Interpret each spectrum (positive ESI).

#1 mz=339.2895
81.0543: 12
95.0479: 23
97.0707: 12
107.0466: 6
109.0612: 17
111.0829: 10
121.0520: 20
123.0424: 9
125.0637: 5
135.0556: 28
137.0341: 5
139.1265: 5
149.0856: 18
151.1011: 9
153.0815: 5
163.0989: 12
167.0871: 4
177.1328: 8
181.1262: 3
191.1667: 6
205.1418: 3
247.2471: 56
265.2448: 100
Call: Ion formula C21H39O3+; adduct and structure open. A better scan would help confirm this. Much of the strong signal is not assigned to this ion. RT 3475 s.

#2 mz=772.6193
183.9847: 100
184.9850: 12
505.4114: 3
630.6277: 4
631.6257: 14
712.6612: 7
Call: Best ion formula, uncertain: C44H87NO7P+. A better scan would help confirm this. Much of the strong signal is not assigned to this ion. RT 3473 s.

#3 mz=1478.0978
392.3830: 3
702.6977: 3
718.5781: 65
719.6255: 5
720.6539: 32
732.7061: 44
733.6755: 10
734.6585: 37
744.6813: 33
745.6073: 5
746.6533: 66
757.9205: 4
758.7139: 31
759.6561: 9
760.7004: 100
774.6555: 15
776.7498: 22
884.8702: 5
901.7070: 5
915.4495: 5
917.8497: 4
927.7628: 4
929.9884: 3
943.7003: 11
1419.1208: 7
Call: Best ion formula, uncertain: C82H156N2NaO14P2+. This ion alone may not settle the call. Much of the strong signal is not assigned to this ion. RT 3462 s.

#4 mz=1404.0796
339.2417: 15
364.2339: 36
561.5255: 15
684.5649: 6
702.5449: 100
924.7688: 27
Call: Best ion formula, uncertain: C78H153N2O14P2+. This ion alone may not settle the call. Much of the strong signal is not assigned to this ion. RT 3464 s.

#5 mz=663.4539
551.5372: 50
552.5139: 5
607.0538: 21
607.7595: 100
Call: Ion formula C42H64O4P+; adduct and structure open. A better scan would help confirm this. Much of the strong signal is not assigned to this ion. RT 3518 s.

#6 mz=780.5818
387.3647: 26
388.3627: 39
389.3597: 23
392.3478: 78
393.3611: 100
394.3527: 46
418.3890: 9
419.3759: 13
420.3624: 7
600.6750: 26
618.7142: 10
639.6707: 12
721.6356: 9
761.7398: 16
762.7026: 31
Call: Best ion formula, uncertain: C45H81NO7P+. What was isolated is the M+2 isotope of that ion. RT 3505 s.

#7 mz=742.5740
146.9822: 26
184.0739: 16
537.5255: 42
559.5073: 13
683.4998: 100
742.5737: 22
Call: Best ion formula, uncertain: C40H82NNaO7P+. Likely class: Glycerophospholipids. (p = 0.71). RT 3454 s.
Annotated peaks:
742.5737 C40H82NNaO7P+ precursor
683.4998 C37H73NaO7P+ (loss of C3H9N)
537.5255 C35H69O3+
146.9822 C2H5NaO4P+

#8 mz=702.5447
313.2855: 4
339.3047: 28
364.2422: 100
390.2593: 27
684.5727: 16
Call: Best ion formula, uncertain: C39H77NO7P+. A better scan would help confirm this. (p = 0.70). RT 3454 s.
Annotated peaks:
339.3047 C25H39+

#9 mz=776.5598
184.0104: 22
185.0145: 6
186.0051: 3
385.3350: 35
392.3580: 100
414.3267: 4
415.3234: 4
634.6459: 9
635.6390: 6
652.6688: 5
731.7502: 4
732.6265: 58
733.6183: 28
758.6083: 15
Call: Tentatively the lipid PE 40:5 (C45H80NO8P, [M+H-H2O]+). (p = 0.57). RT 3493 s.
Annotated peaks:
385.3350 C26H43NO+•

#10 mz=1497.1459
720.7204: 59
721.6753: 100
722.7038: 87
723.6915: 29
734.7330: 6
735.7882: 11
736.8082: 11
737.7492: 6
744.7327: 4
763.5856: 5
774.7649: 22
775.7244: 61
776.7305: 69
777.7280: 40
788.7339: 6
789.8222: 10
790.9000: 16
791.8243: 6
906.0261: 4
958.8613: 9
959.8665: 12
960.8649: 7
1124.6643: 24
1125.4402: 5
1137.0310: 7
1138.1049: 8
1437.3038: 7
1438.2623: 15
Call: Best ion formula, uncertain: C82H164NO17P2+. A better scan would help confirm this. Much of the strong signal is not assigned to this ion. RT 3451 s.

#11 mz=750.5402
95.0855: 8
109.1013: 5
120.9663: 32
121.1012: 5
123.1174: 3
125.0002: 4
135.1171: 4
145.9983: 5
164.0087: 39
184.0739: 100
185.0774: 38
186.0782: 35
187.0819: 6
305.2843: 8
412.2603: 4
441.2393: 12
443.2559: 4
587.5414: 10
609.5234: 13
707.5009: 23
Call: Ion formula C41H78NNaO7P+; adduct and structure open. Likely class: Glycerophospholipids. A better scan would help confirm this. (p = 0.91). RT 3489 s.
Annotated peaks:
707.5009 C39H73NaO7P+ (loss of C2H5N)
587.5414 C39H71O3+
305.2843 C21H37O+
164.0087 C2H8NNaO4P+
145.9983 C2H6NNaO3P+
135.1171 C10H15+
121.1012 C9H13+
109.1013 C8H13+
95.0855 C7H11+

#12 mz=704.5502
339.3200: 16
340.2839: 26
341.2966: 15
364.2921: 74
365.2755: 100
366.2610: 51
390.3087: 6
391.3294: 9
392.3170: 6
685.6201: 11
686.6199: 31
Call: Best ion formula, uncertain: C39H77NO7P+. What was isolated is the M+2 isotope of that ion. RT 3461 s.

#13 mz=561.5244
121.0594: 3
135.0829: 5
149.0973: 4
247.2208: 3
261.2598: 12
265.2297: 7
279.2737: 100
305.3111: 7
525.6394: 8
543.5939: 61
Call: Best ion formula, uncertain: C37H69O3+. A better scan would help confirm this. Much of the strong signal is not assigned to this ion. RT 3465 s.

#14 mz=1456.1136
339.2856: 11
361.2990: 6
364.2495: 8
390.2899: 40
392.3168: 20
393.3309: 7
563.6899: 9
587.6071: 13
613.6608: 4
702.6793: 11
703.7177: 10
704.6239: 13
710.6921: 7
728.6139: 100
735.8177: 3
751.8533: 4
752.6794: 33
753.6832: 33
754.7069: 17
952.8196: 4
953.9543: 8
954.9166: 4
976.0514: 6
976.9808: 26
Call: Best ion formula, uncertain: C82H157N2O14P2+. This ion alone may not settle the call. Much of the strong signal is not assigned to this ion. RT 3487 s.

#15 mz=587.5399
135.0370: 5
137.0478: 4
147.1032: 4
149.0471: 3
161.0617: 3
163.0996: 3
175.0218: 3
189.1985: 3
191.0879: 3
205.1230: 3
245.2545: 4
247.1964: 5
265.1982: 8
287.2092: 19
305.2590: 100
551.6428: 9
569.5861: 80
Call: Best ion formula, uncertain: C39H71O3+. A better scan would help confirm this. Much of the strong signal is not assigned to this ion. RT 3486 s.

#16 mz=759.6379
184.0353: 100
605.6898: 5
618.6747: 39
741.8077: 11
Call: Best ion formula, uncertain: C43H88N2O6P+. A better scan would help confirm this. RT 3484 s.

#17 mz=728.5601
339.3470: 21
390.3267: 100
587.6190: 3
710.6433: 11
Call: Tentatively the lipid PE 36:1 (C41H80NO8P, [M+H-H2O]+). (p = 0.51). RT 3473 s.

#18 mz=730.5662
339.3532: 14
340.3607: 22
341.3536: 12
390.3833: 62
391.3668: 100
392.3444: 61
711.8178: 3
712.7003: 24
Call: Best ion formula, uncertain: C41H79NO7P+. What was isolated is the M+2 isotope of that ion. RT 3482 s.

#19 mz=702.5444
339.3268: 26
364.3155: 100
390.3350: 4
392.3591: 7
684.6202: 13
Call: Ion formula C39H77NO7P+; adduct and structure open. A better scan would help confirm this. RT 3518 s.

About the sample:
Organism: Homo sapiens
Mass spectrometer: LTQ Orbitrap Velos
Run details: time: 0 hours; material: Calu-3 2B4 cells; treatment: icMERS-CoV infection; method: lipidomics, positive mode
Title: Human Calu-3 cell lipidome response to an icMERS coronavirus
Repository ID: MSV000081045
